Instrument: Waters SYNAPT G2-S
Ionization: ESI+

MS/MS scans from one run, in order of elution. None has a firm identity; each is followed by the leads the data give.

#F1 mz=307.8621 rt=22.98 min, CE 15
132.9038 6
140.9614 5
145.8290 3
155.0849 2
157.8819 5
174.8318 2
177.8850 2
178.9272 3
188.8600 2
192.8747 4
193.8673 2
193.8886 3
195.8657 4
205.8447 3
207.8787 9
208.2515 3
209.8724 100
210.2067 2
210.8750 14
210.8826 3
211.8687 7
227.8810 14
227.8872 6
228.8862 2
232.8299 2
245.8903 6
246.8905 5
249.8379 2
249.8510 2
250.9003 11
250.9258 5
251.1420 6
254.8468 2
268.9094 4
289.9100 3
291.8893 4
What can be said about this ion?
Likely inorganic or metal-containing ion. Confidence 0.80. The spectrum may be mixed.

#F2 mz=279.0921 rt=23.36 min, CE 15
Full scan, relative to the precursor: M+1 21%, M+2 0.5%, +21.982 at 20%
107.0038 1
116.9317 3
128.0627 4
136.0579 3
153.0760 5
154.0743 2
154.0800 5
156.8947 1
166.8962 1
171.0359 7
172.0381 3
172.8703 3
173.0506 17
174.0553 6
183.0349 5
183.0403 2
184.0384 1
187.8635 2
190.9057 1
190.9722 1
196.8581 1
201.0467 100 C12H10OP+ (C6H6 lost)
201.1021 1
201.1489 1
202.0494 12
202.2036 2
204.2363 1
216.8886 2
218.8761 1
218.8856 1
219.8475 2
220.1209 2
223.1157 1
245.2092 2
266.0143 2
279.0931 47 precursor
Identity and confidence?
Tentatively Triphenylphosphine oxide, O=P(c1ccccc1)(c1ccccc1)c1ccccc1 (C18H15OP, [M+H]+). This scan alone may not settle the call. Confidence 0.69.
Possible structures for C18H15OP [M+H]+ (probability): Triphenylphosphine oxide, O=P(c1ccccc1)(c1ccccc1)c1ccccc1 69%; not listed 31%

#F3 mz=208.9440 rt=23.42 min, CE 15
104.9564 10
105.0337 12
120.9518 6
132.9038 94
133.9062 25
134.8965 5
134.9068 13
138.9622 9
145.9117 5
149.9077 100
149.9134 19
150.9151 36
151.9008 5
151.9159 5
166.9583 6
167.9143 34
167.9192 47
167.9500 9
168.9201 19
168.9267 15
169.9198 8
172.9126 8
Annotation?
Likely inorganic or metal-containing ion. Confidence 0.80. The spectrum may be mixed.

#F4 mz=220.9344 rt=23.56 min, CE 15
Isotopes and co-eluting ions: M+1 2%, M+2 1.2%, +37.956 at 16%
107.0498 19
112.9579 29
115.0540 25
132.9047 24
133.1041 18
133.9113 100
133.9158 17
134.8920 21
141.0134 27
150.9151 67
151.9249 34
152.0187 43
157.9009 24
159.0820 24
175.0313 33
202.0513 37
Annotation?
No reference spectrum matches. Formula: undetermined.

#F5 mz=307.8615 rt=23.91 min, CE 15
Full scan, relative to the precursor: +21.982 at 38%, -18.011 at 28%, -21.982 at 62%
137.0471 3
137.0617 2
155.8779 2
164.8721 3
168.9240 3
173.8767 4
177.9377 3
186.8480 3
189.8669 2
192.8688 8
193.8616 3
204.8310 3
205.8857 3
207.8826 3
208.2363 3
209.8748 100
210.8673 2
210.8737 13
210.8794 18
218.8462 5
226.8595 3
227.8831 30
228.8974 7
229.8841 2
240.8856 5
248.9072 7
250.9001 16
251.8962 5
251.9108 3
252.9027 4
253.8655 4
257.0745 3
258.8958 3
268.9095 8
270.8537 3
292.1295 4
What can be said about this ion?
Likely inorganic or metal-containing ion. Confidence 0.80.

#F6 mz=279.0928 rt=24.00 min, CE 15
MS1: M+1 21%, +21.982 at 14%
113.9625 1
116.9294 1
128.0630 5
131.0859 1
131.8828 1
133.0222 2
138.0467 1
152.0623 2
152.1163 1
154.0782 4
155.0809 3
157.0420 2
158.9165 1
171.0296 2
171.0372 5
173.0485 5
173.0522 11
174.0554 2
183.0363 6
183.0426 1
184.0395 2
190.8790 1
196.8330 1
199.0309 3
200.1994 1
201.0475 100 C12H10OP+ (C6H6 lost)
202.0476 7
202.0553 3
206.9250 2
207.1287 1
216.8958 1
217.8609 2
218.8752 1
245.8223 1
247.8789 1
279.0922 28 precursor
What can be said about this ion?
Tentatively Triphenylphosphine oxide, O=P(c1ccccc1)(c1ccccc1)c1ccccc1 (C18H15OP, [M+H]+). Class: Benzene and substituted derivatives. Confidence 0.69.
Possible structures for C18H15OP [M+H]+ (probability): Triphenylphosphine oxide, O=P(c1ccccc1)(c1ccccc1)c1ccccc1 69%; not listed 31%

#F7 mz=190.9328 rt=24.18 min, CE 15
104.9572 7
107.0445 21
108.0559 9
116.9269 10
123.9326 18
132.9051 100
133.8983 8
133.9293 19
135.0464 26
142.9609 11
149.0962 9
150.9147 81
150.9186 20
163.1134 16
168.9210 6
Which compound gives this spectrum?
Likely inorganic or metal-containing ion. This scan alone may not settle the call. Confidence 0.76.

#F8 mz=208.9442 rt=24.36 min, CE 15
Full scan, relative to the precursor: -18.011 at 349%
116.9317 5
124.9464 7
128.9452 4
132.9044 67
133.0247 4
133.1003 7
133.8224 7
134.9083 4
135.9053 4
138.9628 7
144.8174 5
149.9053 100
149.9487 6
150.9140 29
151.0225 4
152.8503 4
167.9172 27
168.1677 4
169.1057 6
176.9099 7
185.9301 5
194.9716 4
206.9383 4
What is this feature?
Likely inorganic or metal-containing ion. Confidence 0.80.
